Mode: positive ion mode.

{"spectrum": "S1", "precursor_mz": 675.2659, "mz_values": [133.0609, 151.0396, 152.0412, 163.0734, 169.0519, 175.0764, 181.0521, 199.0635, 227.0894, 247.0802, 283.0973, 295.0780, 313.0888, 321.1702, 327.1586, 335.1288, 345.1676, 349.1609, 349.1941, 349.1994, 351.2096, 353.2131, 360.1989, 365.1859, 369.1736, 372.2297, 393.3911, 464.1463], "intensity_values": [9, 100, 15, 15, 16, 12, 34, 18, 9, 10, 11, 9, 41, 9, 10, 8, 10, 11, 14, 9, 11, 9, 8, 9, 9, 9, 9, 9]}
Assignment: Tentative composition C34H43O14+. Estimated probability 0.57. Elutes at 3.6 min.
Candidates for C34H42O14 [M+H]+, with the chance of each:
  COc1cc(CC(CO)C(CO)Cc2ccc(OC3OC(COC(=O)c4ccc(O)c(OC)c4)C(O)C(O)C3O)c(OC)c2)ccc1O, p=15%
  not listed, p=85%
Peaks:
  365.1859 C27H25O+
  351.2096 C27H27+
  349.1994 C20H29O5+
  349.1941 C27H25+
  345.1676 C20H25O5+
  335.1288 C21H19O4+
  327.1586 C20H23O4+
  321.1702 C18H25O5+
  283.0973 C17H15O4+
  247.0802 C10H15O7+
  227.0894 C11H15O5+
  175.0764 C11H11O2+
  163.0734 C10H11O2+
  151.0396 C8H7O3+

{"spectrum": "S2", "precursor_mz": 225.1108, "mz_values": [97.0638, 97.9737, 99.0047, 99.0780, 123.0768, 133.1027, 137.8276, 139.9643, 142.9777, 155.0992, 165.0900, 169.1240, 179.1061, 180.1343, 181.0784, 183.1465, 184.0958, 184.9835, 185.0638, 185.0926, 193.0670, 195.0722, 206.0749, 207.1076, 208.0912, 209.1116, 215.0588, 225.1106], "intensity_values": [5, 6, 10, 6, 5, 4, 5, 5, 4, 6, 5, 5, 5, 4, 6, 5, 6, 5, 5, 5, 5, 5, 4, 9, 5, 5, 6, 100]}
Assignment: Composition C10H18NaO4+; not identified further. This ion alone may not settle the call. Elutes at 3.6 min.

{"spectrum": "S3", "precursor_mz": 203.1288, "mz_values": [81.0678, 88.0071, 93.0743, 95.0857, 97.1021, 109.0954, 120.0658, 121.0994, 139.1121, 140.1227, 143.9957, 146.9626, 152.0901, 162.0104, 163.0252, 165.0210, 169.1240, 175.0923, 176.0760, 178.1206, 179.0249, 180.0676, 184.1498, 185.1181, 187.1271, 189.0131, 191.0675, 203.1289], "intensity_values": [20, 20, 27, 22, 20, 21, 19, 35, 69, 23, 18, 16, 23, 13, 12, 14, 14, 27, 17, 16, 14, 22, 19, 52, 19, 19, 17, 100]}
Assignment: Tentative composition C10H19O4+. Elutes at 3.6 min.

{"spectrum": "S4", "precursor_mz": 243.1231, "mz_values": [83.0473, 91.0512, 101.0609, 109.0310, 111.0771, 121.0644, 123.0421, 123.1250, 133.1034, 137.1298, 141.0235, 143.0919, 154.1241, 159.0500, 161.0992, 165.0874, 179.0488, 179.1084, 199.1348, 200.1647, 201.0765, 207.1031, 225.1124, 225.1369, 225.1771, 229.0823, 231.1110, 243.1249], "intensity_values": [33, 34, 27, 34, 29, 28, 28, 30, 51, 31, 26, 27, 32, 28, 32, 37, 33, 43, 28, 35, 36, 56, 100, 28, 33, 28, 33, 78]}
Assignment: Tentative composition C12H19O5+. Much of the strong signal is not assigned to this ion. Elutes at 3.6 min.

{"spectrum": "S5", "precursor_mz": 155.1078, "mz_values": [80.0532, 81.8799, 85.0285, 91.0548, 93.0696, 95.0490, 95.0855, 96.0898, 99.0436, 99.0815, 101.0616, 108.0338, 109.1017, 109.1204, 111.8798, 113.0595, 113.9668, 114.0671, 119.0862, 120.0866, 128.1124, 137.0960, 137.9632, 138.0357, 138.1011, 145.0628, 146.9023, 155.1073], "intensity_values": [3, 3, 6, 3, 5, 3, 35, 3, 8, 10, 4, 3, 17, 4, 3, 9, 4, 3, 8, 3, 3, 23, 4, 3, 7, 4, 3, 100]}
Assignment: Likely formula C9H14O2 ([M+H]+, ion C9H15O2+). Estimated probability 0.88. Elutes at 3.6 min.
Candidates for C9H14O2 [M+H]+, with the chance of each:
  5-pent-1-enyloxolan-2-one, CCCC=CC1CCC(=O)O1, p=13%
  5-(3-methylbut-1-enyl)oxolan-2-one, CC(C)C=CC1CCC(=O)O1, p=4%
  not listed, p=83%
Peaks:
  155.1073 C9H15O2+ precursor
  137.0960 C9H13O+ (loss of H2O)
  119.0862 C9H11+ (loss of 2 H2O)
  113.0595 C6H9O2+ (loss of C3H6)
  109.1017 C8H13+ (loss of CH2O2)
  99.0815 C6H11O+ (loss of C3H4O)
  99.0436 C5H7O2+ (loss of C4H8)
  95.0855 C7H11+ (loss of C2H4O2)
  95.0490 C6H7O+ (loss of C3H8O)
  93.0696 C7H9+ (loss of C2H6O2)
  91.0548 C7H7+ (loss of C2H8O2)
  85.0285 C4H5O2+ (loss of C5H10)

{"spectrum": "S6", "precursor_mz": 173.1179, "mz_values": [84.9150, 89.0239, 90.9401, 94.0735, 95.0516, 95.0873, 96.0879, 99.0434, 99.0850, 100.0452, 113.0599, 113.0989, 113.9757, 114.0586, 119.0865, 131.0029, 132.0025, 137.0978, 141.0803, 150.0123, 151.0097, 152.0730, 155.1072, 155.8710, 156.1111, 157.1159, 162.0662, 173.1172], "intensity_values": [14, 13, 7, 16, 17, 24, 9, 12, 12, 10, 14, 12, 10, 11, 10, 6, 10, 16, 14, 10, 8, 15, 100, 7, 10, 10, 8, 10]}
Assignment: Likely formula C9H16O3 ([M+H]+, ion C9H17O3+). Estimated probability 0.80. Elutes at 3.7 min.
Peaks:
  173.1172 C9H17O3+ precursor
  155.1072 C9H15O2+ (loss of H2O)
  137.0978 C9H13O+ (loss of 2 H2O)
  119.0865 C9H11+ (loss of 3 H2O)
  113.0599 C6H9O2+ (loss of C3H8O)
  99.0434 C5H7O2+ (loss of C4H10O)
  95.0873 C7H11+ (loss of C2H6O3)
  89.0239 C3H5O3+ (loss of C6H12)

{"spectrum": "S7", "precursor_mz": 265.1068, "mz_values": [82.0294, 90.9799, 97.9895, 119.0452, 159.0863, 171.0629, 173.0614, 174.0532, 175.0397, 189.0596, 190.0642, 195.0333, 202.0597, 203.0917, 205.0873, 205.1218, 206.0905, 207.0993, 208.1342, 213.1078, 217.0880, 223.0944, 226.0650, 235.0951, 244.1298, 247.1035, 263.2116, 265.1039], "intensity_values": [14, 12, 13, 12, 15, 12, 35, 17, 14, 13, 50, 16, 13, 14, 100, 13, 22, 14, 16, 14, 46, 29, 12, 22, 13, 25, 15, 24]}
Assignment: Tentative composition C14H17O5+. Elutes at 3.7 min.

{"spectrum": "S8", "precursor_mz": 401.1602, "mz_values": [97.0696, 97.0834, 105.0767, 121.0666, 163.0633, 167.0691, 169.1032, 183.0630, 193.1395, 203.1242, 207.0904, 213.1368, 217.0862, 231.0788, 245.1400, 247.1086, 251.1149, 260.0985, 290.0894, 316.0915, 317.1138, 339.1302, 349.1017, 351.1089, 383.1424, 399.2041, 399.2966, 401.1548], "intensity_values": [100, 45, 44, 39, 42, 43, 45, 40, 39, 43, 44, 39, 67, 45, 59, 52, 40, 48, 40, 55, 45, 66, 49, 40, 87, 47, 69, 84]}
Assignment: Tentative composition C22H25O7+. This scan alone may not settle the call. Much of the strong signal is not assigned to this ion. Elutes at 3.7 min.

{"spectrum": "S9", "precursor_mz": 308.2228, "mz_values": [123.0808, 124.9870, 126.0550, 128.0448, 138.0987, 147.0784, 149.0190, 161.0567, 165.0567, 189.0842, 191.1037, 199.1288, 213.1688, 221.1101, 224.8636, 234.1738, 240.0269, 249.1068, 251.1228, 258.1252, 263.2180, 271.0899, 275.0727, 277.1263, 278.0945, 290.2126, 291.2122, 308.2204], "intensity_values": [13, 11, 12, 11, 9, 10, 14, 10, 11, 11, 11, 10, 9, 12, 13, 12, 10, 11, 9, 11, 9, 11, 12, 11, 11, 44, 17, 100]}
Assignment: Tentative composition C18H30NO3+. Elutes at 3.8 min.

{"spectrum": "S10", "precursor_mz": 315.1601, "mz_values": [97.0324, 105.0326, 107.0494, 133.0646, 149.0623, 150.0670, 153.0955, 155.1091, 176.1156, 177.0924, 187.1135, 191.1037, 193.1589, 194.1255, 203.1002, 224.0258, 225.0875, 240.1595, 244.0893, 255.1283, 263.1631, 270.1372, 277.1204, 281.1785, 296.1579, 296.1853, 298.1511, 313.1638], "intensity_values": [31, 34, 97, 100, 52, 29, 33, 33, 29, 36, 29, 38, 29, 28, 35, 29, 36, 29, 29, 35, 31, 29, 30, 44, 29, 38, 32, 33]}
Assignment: Likely formula C19H22O4 ([M+H]+, ion C19H23O4+). Much of the strong signal is not assigned to this ion. Elutes at 3.8 min.

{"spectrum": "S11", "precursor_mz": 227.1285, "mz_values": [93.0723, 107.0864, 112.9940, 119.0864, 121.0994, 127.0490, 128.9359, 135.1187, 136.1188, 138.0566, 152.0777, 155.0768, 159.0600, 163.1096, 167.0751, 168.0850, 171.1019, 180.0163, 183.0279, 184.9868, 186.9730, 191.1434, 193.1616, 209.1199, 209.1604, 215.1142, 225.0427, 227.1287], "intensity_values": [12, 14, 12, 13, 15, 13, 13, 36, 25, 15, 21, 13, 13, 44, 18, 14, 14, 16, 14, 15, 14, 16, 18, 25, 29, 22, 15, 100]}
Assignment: Tentative composition C12H19O4+. Much of the strong signal is not assigned to this ion. Elutes at 3.8 min.

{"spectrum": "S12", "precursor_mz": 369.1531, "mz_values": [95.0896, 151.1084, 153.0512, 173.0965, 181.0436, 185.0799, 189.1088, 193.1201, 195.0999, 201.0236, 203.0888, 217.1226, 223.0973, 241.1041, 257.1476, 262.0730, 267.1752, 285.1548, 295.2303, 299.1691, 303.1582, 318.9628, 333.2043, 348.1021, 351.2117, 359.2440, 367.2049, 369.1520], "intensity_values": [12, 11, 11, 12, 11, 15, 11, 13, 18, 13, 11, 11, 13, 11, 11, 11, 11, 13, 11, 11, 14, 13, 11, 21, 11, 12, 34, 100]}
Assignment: Tentative composition C16H26NaO8+. This ion alone may not settle the call. Elutes at 3.8 min.

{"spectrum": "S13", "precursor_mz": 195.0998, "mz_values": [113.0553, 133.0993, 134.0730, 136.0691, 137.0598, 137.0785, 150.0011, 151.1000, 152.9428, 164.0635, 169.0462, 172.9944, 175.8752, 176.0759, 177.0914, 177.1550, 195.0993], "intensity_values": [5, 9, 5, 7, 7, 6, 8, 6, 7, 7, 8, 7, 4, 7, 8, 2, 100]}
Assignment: Composition C9H16NaO3+; not identified further. This ion alone may not settle the call. Elutes at 3.9 min.

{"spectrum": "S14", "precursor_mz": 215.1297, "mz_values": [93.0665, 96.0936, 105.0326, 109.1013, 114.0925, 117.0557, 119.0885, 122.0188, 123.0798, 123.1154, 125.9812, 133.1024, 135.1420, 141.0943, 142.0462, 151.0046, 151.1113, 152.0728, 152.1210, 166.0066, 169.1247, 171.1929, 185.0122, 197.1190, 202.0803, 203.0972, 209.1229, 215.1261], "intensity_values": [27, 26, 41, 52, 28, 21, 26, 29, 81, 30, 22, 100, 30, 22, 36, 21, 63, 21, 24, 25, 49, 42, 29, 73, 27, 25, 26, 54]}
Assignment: Tentative composition C11H19O4+. Estimated probability 0.54. Elutes at 3.9 min.
Peaks:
  215.1261 C11H19O4+ precursor
  197.1190 C11H17O3+ (loss of H2O)
  151.1113 C10H15O+ (loss of CH2O2 + H2O)
  133.1024 C10H13+ (loss of CH6O4)
  123.1154 C9H15+ (loss of C2H4O4)
  123.0798 C8H11O+ (loss of C3H8O3)
  117.0557 C5H9O3+ (loss of C6H10O)
  109.1013 C8H13+
  105.0326 C7H5O+

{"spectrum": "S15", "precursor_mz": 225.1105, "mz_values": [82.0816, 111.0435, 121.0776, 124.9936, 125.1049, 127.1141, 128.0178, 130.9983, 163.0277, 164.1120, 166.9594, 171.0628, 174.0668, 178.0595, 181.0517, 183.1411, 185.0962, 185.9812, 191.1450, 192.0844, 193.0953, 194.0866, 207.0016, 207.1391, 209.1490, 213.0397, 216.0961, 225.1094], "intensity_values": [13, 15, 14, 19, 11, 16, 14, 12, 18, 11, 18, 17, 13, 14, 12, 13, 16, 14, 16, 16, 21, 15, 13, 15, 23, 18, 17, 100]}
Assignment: Tentative composition C10H18NaO4+. This ion alone may not settle the call. Much of the strong signal is not assigned to this ion. Elutes at 4.0 min.

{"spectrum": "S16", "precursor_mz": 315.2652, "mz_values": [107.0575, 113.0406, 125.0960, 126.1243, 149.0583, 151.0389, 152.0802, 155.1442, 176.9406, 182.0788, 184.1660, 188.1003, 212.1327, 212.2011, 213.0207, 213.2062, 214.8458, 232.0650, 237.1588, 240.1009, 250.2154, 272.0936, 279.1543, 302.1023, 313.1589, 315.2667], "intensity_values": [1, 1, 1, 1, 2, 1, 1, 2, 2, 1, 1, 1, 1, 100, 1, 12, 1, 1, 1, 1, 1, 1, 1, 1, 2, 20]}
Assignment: [M+H]+ of C17H34N2O3; best candidate, uncertain: 2-[3-(decanoylamino)propyl-dimethylazaniumyl]acetate, CCCCCCCCCC(=O)NCCC[N+](C)(C)CC(=O)[O-]. Estimated probability 0.53. Elutes at 4.0 min.
Candidates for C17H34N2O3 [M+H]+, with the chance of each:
  2-[3-(decanoylamino)propyl-dimethylazaniumyl]acetate, CCCCCCCCCC(=O)NCCC[N+](C)(C)CC(=O)[O-], p=53%
  not listed, p=47%
Peaks:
  315.2667 C17H35N2O3+ precursor
  212.2011 C13H26NO+

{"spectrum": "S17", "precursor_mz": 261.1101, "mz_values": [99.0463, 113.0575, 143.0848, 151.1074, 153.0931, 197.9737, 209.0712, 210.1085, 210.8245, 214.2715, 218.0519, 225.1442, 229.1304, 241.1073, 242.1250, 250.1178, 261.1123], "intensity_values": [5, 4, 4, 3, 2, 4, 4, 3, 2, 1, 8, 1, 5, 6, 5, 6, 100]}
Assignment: Tentative composition C13H18NaO4+. This ion alone may not settle the call. Elutes at 4.0 min.

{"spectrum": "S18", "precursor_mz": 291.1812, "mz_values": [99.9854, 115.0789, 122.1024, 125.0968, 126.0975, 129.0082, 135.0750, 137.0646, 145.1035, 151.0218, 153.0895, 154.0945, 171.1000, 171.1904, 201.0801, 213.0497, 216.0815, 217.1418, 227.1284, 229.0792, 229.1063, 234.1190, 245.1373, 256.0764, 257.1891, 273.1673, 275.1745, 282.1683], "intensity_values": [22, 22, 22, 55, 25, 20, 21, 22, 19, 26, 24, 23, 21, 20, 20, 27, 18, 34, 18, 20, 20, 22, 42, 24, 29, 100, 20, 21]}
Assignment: Tentative composition C14H27O6+. Much of the strong signal is not assigned to this ion. Elutes at 4.1 min.

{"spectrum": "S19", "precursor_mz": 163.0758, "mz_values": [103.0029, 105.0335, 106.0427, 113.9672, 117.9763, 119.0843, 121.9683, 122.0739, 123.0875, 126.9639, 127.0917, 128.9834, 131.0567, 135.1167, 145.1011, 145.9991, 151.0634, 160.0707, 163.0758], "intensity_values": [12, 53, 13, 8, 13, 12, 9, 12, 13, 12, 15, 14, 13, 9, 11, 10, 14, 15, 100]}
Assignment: Tentative composition C10H11O2+. Elutes at 4.1 min.

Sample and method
Organism or sample type: Homo sapiens
MS platform: maXis
Time: 4 months after first collection (Time2)
Extract: ethanol-water (1:1)
Method: maXis Impact, ESI positive
Material: phone surface swab
Study: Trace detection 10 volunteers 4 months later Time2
